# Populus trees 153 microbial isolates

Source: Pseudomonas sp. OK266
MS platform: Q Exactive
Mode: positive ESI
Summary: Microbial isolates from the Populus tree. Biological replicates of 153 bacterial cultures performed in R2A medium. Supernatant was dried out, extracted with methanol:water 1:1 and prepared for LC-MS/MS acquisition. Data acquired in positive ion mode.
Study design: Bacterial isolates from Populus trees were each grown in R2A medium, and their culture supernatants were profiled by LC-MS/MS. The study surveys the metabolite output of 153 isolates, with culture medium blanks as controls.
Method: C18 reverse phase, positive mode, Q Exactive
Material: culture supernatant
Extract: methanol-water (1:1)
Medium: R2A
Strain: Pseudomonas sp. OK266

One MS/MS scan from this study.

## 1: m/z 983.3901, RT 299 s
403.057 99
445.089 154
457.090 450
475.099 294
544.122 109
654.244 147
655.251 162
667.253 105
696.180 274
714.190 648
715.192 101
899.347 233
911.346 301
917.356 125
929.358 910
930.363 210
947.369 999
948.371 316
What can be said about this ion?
Losses from the precursor: 2 H2O to 947.369, 3 H2O to 929.358.
